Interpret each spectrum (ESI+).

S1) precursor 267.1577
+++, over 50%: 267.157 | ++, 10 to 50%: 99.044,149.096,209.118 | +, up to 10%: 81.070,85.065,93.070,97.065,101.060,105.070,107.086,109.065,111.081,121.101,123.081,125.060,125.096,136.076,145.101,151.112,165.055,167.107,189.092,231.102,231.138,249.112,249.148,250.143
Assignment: Precursor loses H2O to 249.148. Fragments with one fitting formula: 167.107 C10H15O2+, 151.112 C10H15O+, 149.096 C10H13O+, 145.101 C11H13+, 125.096 C8H13O+, 125.060 C7H9O2+, 123.081 C8H11O+, 121.101 C9H13+, 111.081 C7H11O+, 109.065 C7H9O+, 107.086 C8H11+, 105.070 C8H9+, 101.060 C5H9O2+, 99.044 C5H7O2+, 97.065 C6H9O+, 93.070 C7H9+, 85.065 C5H9O+, 81.070 C6H9+. tR 3.0 min.

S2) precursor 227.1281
+++, over 50%: 109.101 [C8H13+ (C4H6O4 lost)],121.101 [C9H13+ (C3H6O4 lost)],182.118 | ++, 10 to 50%: 67.055 [C5H7+ (C7H12O4 lost)],69.070 [C5H9+ (C7H10O4 lost)],71.049 [C4H7O+ (C8H12O3 lost)],79.054 [C6H7+ (C6H12O4 lost)],81.070 [C6H9+ (C6H10O4 lost)],90.977,93.070 [C7H9+ (C5H10O4 lost)],95.049 [C6H7O+ (C6H12O3 lost)],95.086 [C7H11+ (C5H8O4 lost)],107.086 [C8H11+ (C4H8O4 lost)],109.065 [C7H9O+ (C5H10O3 lost)],114.055,119.086 [C9H11+ (C3H8O4 lost)],123.081 [C8H11O+ (C4H8O3 lost)],125.097 [C8H13O+ (C4H6O3 lost)],127.112 [C8H15O+ (C4H4O3 lost)],135.117 [C10H15+ (C2H4O4 lost)],139.112 [C9H15O+ (C3H4O3 lost)],145.101 [C11H13+ (CH6O4 lost)],149.096 [C10H13O+ (C2H6O3 lost)],151.112 [C10H15O+ (C2H4O3 lost)],163.112 [C11H15O+ (CH2O2 + H2O lost)],167.107 [C10H15O2+ (C2H4O2 lost)],191.107 [C12H15O2+ (2 H2O lost)],209.154
Assignment: Likely formula C12H18O4 ([M+H]+, ion C12H19O4+). tR 3.2 min.

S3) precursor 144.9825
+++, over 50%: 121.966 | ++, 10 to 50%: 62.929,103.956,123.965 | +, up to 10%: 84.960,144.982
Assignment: Reads as inorganic or metal-containing ion. tR 3.3 min.

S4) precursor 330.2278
+++, over 50%: 149.060 [C9H9O2+ (C8H23NO3 lost)],209.118,251.164 [C15H23O3+ (C2H9NO2 lost)],267.159 [C15H23O4+ (C2H9NO lost)],330.228 [precursor] | ++, 10 to 50%: 71.049 [C4H7O+],81.070 [C6H9+],83.086 [C6H11+],88.040,93.070 [C7H9+],97.065 [C6H9O+],99.044 [C5H7O2+],107.086 [C8H11+],109.065 [C7H9O+],119.086 [C9H11+],123.081 [C8H11O+],125.060 [C7H9O2+],125.096 [C8H13O+],127.076 [C7H11O2+],127.112 [C8H15O+],133.102 [C10H13+ (C7H19NO5 lost)],155.107 [C9H15O2+ (C8H17NO3 lost)],167.107 [C10H15O2+ (C7H17NO3 lost)],191.107,249.149 [C15H21O3+ (C2H11NO2 lost)],268.163,277.180 [C17H25O3+ (2 H2O + NH3 lost)],279.160
Assignment: Best ion formula, uncertain: C17H32NO5+. tR 3.0 min.

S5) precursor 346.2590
+++, over 50%: 99.044 [C5H7O2+],107.086 [C8H11+],125.096 [C8H13O+],127.076 [C7H11O2+],143.107 [C8H15O2+],153.091 [C9H13O2+ (C9H23NO3 lost)],175.148 [C13H19+ (C5H17NO5 lost)],193.159,275.201 [C18H27O2+ (H9NO3 lost)],293.211 [C18H29O3+ (2 H2O + NH3 lost)] | ++, 10 to 50%: 71.049 [C4H7O+],83.049 [C5H7O+],93.070 [C7H9+],95.086 [C7H11+],101.060 [C5H9O2+],109.065 [C7H9O+],109.101 [C8H13+],119.086 [C9H11+],123.081 [C8H11O+],133.102 [C10H13+],135.117 [C10H15+],147.117 [C11H15+ (C7H21NO5 lost)],149.096 [C10H13O+ (C8H23NO4 lost)],171.117 [C13H15+ (C5H21NO5 lost)],211.133,257.191 [C18H25O+ (H11NO4 lost)],293.176,311.222 [C18H31O4+ (H2O + NH3 lost)]
Assignment: Likely formula C18H32O5 ([M+NH4]+, ion C18H36NO5+). tR 3.2 min.

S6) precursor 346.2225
+++, over 50%: 99.044 [C5H7O2+],153.091 [C9H13O2+ (C8H19NO4 lost)],211.133 [C12H19O3+ (C5H13NO3 lost)],293.175 [C17H25O4+ (2 H2O + NH3 lost)] | ++, 10 to 50%: 71.049 [C4H7O+],93.070 [C7H9+],95.049 [C6H7O+],95.086 [C7H11+],97.065 [C6H9O+],107.086 [C8H11+],109.065 [C7H9O+],109.101 [C8H13+],111.081 [C7H11O+],121.101 [C9H13+],123.081 [C8H11O+],125.060 [C7H9O2+],125.096 [C8H13O+],127.076 [C7H11O2+],149.097 [C10H13O+ (C7H19NO5 lost)],155.107 [C9H15O2+ (C8H17NO4 lost)],165.091 [C10H13O2+ (C7H19NO4 lost)],180.102 [C10H14NO2+ (C7H18O4 lost)],183.102 [C10H15O3+ (C7H17NO3 lost)],193.123,209.118,277.180,283.154 [C15H23O5+ (C2H9NO lost)],311.186 [C17H27O5+ (H2O + NH3 lost)]
Assignment: Best ion formula, uncertain: C17H32NO6+. tR 3.0 min.

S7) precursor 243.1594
+++, over 50%: 95.049 [C6H7O+ (C7H16O3 lost)],99.044 [C5H7O2+ (C8H16O2 lost)],101.060 [C5H9O2+ (C8H14O2 lost)],107.086 [C8H11+ (C5H12O4 lost)],109.065 [C7H9O+ (C6H14O3 lost)],121.102 [C9H13+ (C4H10O4 lost)],123.081 [C8H11O+ (C5H12O3 lost)],128.071,149.096 [C10H13O+ (C3H10O3 lost)],161.096 [C11H13O+ (C2H10O3 lost)],167.107 [C10H15O2+ (C3H8O2 lost)],179.107 [C11H15O2+ (C2H8O2 lost)],207.102,207.138 [C13H19O2+ (2 H2O lost)] | ++, 10 to 50%: 71.050 [C4H7O+ (C9H16O3 lost)],81.070 [C6H9+ (C7H14O4 lost)],83.049 [C5H7O+ (C8H16O3 lost)],85.065 [C5H9O+ (C8H14O3 lost)],93.070 [C7H9+ (C6H14O4 lost)],95.086 [C7H11+ (C6H12O4 lost)],97.065 [C6H9O+ (C7H14O3 lost)],119.086 [C9H11+ (C4H12O4 lost)],135.081,137.097 [C9H13O+ (C4H10O3 lost)],191.107 [C12H15O2+ (CH8O2 lost)],209.118 [C12H17O3+ (CH6O lost)],225.113,227.128 [C12H19O4+ (CH4 lost)]
Assignment: Likely formula C13H22O4 ([M+H]+, ion C13H23O4+). tR 2.7 min.

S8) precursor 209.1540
+++, over 50%: 105.034 [C7H5O+ (C6H16O lost)],149.060,165.128 [C11H17O+ (C2H4O lost)] | ++, 10 to 50%: 93.070 [C7H9+ (C6H12O2 lost)],99.044 [C5H7O2+ (C8H14 lost)],99.081 [C6H11O+ (C7H10O lost)],107.086 [C8H11+ (C5H10O2 lost)],109.065 [C7H9O+ (C6H12O lost)],109.101 [C8H13+ (C5H8O2 lost)],153.091 [C9H13O2+ (C4H8 lost)],209.154 [precursor] | +, up to 10%: 71.049 [C4H7O+ (C9H14O lost)],81.034 [C5H5O+ (C8H16O lost)],81.070 [C6H9+ (C7H12O2 lost)],83.049 [C5H7O+ (C8H14O lost)],95.049 [C6H7O+ (C7H14O lost)],95.086 [C7H11+ (C6H10O2 lost)],121.101 [C9H13+ (C4H8O2 lost)],123.081 [C8H11O+ (C5H10O lost)],127.076 [C7H11O2+ (C6H10 lost)],133.102 [C10H13+ (C3H8O2 lost)],145.101 [C11H13+ (C2H8O2 lost)],149.096 [C10H13O+ (C3H8O lost)],149.133 [C11H17+ (C2H4O2 lost)],151.112 [C10H15O+ (C3H6O lost)],163.112 [C11H15O+ (C2H6O lost)],166.131,191.107
Assignment: Likely formula C13H20O2 ([M+H]+, ion C13H21O2+). tR 3.3 min.

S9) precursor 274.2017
+++, over 50%: 99.044 [C5H7O2+ (C9H21NO2 lost)],125.096 [C8H13O+ (C6H15NO3 lost)],181.086,239.128,274.202 [precursor] | ++, 10 to 50%: 59.050 [C3H7O+],95.049 [C6H7O+ (C8H21NO3 lost)],95.086 [C7H11+ (C7H17NO4 lost)],97.065 [C6H9O+ (C8H19NO3 lost)],107.086 [C8H11+ (C6H17NO4 lost)],109.065 [C7H9O+ (C7H19NO3 lost)],111.081 [C7H11O+ (C7H17NO3 lost)],113.060 [C6H9O2+ (C8H19NO2 lost)],119.086 [C9H11+ (C5H17NO4 lost)],128.107,133.102 [C10H13+ (C4H15NO4 lost)],135.081 [C9H11O+ (C5H17NO3 lost)],143.107 [C8H15O2+ (C6H13NO2 lost)],153.091,169.086,175.112 [C12H15O+ (C2H13NO3 lost)],193.123 [C12H17O2+ (C2H11NO2 lost)],199.097,202.108 [C9H16NO4+ (C5H12 lost)],211.133 [C12H19O3+ (C2H9NO lost)],221.117,223.133,241.144
Assignment: Likely formula C14H24O4 ([M+NH4]+, ion C14H28NO4+). tR 2.8 min.

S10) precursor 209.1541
+++, over 50%: 123.081 [C8H11O+ (C5H10O lost)],125.096 [C8H13O+ (C5H8O lost)],151.112 [C10H15O+ (C3H6O lost)] | ++, 10 to 50%: 69.034 [C4H5O+ (C9H16O lost)],71.049 [C4H7O+ (C9H14O lost)],80.050,81.070 [C6H9+ (C7H12O2 lost)],85.029 [C4H5O2+ (C9H16 lost)],93.070 [C7H9+ (C6H12O2 lost)],99.044 [C5H7O2+ (C8H14 lost)],99.081 [C6H11O+ (C7H10O lost)],105.070 [C8H9+ (C5H12O2 lost)],107.086 [C8H11+ (C5H10O2 lost)],109.065 [C7H9O+ (C6H12O lost)],109.101 [C8H13+ (C5H8O2 lost)],118.065,121.101 [C9H13+ (C4H8O2 lost)],124.076,131.086 [C10H11+ (C3H10O2 lost)],133.101 [C10H13+ (C3H8O2 lost)],135.081 [C9H11O+ (C4H10O lost)],139.112 [C9H15O+ (C4H6O lost)],149.060,149.096 [C10H13O+ (C3H8O lost)],153.091 [C9H13O2+ (C4H8 lost)],164.071,173.133 [C13H17+ (2 H2O lost)],209.154 [precursor]
Assignment: Likely formula C13H20O2 ([M+H]+, ion C13H21O2+). tR 2.6 min.
Candidates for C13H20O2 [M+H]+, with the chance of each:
- CC(=O)C=CC12OC1(C)CCCC2(C)C: 0.11
- 3,5,5-trimethyl-4-(3-oxobutyl)cyclohex-2-en-1-one, CC(=O)CCC1C(C)=CC(=O)CC1(C)C: 0.09
- other: 0.80

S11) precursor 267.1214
+++, over 50%: 267.121 [precursor] | ++, 10 to 50%: 207.102 [C12H15O3+ (H5NaO2 lost)] | +, up to 10%: 81.070 [C6H9+ (C6H11NaO5 lost)],93.070 [C7H9+ (C5H11NaO5 lost)],95.086 [C7H11+ (C5H9NaO5 lost)],99.044 [C5H7O2+ (C7H13NaO3 lost)],105.070 [C8H9+ (C4H11NaO5 lost)],107.086 [C8H11+ (C4H9NaO5 lost)],109.065 [C7H9O+ (C5H11NaO4 lost)],121.101 [C9H13+ (C3H7NaO5 lost)],123.081 [C8H11O+ (C4H9NaO4 lost)],131.086 [C10H11+ (C2H9NaO5 lost)],133.102 [C10H13+ (C2H7NaO5 lost)],145.101 [C11H13+ (CH7NaO5 lost)],149.096 [C10H13O+ (C2H7NaO4 lost)],165.055 [C9H9O3+ (C3H11NaO2 lost)],167.107 [C10H15O2+ (C2H5NaO3 lost)],189.092 [C12H13O2+ (H7NaO3 lost)],191.107 [C12H15O2+ (H5NaO3 lost)],203.107,209.118 [C12H17O3+ (H3NaO2 lost)],211.061,221.117,231.102,245.047,249.112,249.149,253.118
Assignment: Likely formula C12H20O5 ([M+Na]+, ion C12H20NaO5+). This scan alone may not settle the call. tR 3.3 min.

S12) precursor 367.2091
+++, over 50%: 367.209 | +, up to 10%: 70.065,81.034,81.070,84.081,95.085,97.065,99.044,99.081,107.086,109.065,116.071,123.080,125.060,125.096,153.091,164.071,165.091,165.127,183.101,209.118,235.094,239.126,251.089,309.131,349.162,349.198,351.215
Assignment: Precursor loses H2O to 349.198. Fragments with one fitting formula: 165.127 C11H17O+, 125.096 C8H13O+, 125.060 C7H9O2+, 123.080 C8H11O+, 116.071 C5H10NO2+, 109.065 C7H9O+, 107.086 C8H11+, 99.081 C6H11O+, 99.044 C5H7O2+, 97.065 C6H9O+, 95.085 C7H11+, 84.081 C5H10N+, 81.070 C6H9+, 81.034 C5H5O+, 70.065 C4H8N+. Commonly read as 84.081 (lysine or pipecolate immonium), 70.065 (proline immonium), though other structures fit. tR 2.8 min.

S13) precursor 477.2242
+++, over 50%: 207.092 [C14H11N2+] | ++, 10 to 50%: 208.096,243.134 [C11H19N2O4+] | +, up to 10%: 70.066,86.097,477.227 [precursor]
Assignment: Best ion formula, uncertain: C25H29N6O4+. tR 3.0 min.

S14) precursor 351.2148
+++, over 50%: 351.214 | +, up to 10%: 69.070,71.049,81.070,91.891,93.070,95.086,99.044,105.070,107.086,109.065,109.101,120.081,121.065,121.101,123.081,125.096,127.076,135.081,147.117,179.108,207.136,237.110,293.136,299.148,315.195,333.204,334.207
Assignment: Precursor loses H2O to 333.204. Fragments with one fitting formula: 147.117 C11H15+, 135.081 C9H11O+, 127.076 C7H11O2+, 125.096 C8H13O+, 123.081 C8H11O+, 121.101 C9H13+, 121.065 C8H9O+, 120.081 C8H10N+, 109.101 C8H13+, 109.065 C7H9O+, 107.086 C8H11+, 105.070 C8H9+, 99.044 C5H7O2+, 95.086 C7H11+, 93.070 C7H9+, 81.070 C6H9+, 71.049 C4H7O+, 69.070 C5H9+. Tentative formulas, best first: C18H32NaO5+ 0.13. tR 3.2 min.

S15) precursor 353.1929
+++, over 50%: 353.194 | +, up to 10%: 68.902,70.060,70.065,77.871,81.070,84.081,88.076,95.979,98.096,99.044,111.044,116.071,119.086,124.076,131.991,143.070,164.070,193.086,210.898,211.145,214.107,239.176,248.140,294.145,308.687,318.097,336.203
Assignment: Fragments with one fitting formula: 143.070 C7H11O3+, 124.076 C7H10NO+, 119.086 C9H11+, 116.071 C5H10NO2+, 111.044 C6H7O2+, 99.044 C5H7O2+, 98.096 C6H12N+, 88.076 C4H10NO+, 84.081 C5H10N+, 81.070 C6H9+, 70.065 C4H8N+. Commonly read as 84.081 (lysine or pipecolate immonium), 70.065 (proline immonium), though other structures fit. tR 2.6 min.

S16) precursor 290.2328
+++, over 50%: 209.154 [C13H21O2+ (C2H11NO2 lost)] | ++, 10 to 50%: 71.049 [C4H7O+],85.065 [C5H9O+],98.060,99.044 [C5H7O2+ (C10H25NO2 lost)],109.101 [C8H13+ (C7H19NO4 lost)],123.081 [C8H11O+ (C7H21NO3 lost)],125.060 [C7H9O2+ (C8H23NO2 lost)],125.096 [C8H13O+ (C7H19NO3 lost)],127.076 [C7H11O2+ (C8H21NO2 lost)],127.112 [C8H15O+ (C7H17NO3 lost)],131.129,133.102 [C10H13+ (C5H19NO4 lost)],151.112 [C10H15O+ (C5H17NO3 lost)],153.091 [C9H13O2+ (C6H19NO2 lost)],157.109,169.086,173.133 [C13H17+ (C2H15NO4 lost)],191.143 [C13H19O+ (C2H13NO3 lost)],195.102,209.118,210.158,227.164 [C13H23O3+ (C2H9NO lost)],237.112,255.123 | +, up to 10%: 121.101 [C9H13+ (C6H19NO4 lost)],135.081 [C9H11O+ (C6H21NO3 lost)],290.233 [precursor]
Assignment: Best ion formula, uncertain: C15H32NO4+. tR 2.6 min.

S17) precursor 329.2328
+++, over 50%: 99.044 [C5H7O2+],107.086 [C8H11+],123.081 [C8H11O+],125.096 [C8H13O+],127.112 [C8H15O+],155.107 [C9H15O2+ (C9H18O3 lost)],167.143 [C11H19O+ (C7H14O4 lost)],189.128,277.180 [C17H25O3+ (CH8O2 lost)] | ++, 10 to 50%: 71.050 [C4H7O+],81.070 [C6H9+],93.070 [C7H9+],95.086 [C7H11+],109.102 [C8H13+],121.101 [C9H13+],125.060 [C7H9O2+],133.102 [C10H13+ (C8H20O5 lost)],135.081 [C9H11O+ (C9H22O4 lost)],149.133 [C11H17+ (C7H16O5 lost)],151.076 [C9H11O2+ (C9H22O3 lost)],165.128 [C11H17O+ (C7H16O4 lost)],193.160 [C13H21O+ (C5H12O4 lost)],195.102,209.118,213.113 [C11H17O4+ (C7H16O lost)],275.200 [C18H27O2+ (3 H2O lost)],295.154,295.190 [C17H27O4+ (CH6O lost)]
Assignment: Likely formula C18H32O5 ([M+H]+, ion C18H33O5+). tR 3.3 min.

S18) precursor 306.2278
+++, over 50%: 59.050 [C3H7O+] | ++, 10 to 50%: 71.049 [C4H7O+],72.081,81.034 [C5H5O+],81.070 [C6H9+],86.097,91.891,95.049 [C6H7O+],97.065 [C6H9O+],99.044 [C5H7O2+],107.086 [C8H11+ (C7H21NO5 lost)],109.065 [C7H9O+ (C8H23NO4 lost)],121.102 [C9H13+ (C6H19NO5 lost)],123.080 [C8H11O+ (C7H21NO4 lost)],125.096 [C8H13O+ (C7H19NO4 lost)],135.081 [C9H11O+ (C6H21NO4 lost)],143.107 [C8H15O2+ (C7H17NO3 lost)],149.097 [C10H13O+ (C5H19NO4 lost)],152.057,153.091 [C9H13O2+ (C6H19NO3 lost)],164.071,176.071,189.074,207.138 [C13H19O2+ (C2H13NO3 lost)],209.154 [C13H21O2+ (C2H11NO3 lost)],225.149 [C13H21O3+ (C2H11NO2 lost)],243.159 [C13H23O4+ (C2H9NO lost)],253.144
Assignment: Best ion formula, uncertain: C15H32NO5+. This scan alone may not settle the call. tR 2.8 min.

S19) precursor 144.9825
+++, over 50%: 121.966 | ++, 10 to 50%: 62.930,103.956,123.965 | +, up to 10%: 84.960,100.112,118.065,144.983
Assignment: Reads as inorganic or metal-containing ion. tR 3.0 min.

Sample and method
Organism: Homo sapiens
MS platform: Q Exactive
Study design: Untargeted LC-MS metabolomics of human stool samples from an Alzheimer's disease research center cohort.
Sample metadata: material: stool
Title: U19 Stanford ADRC Samples
Tags: metabolomics, stool samples
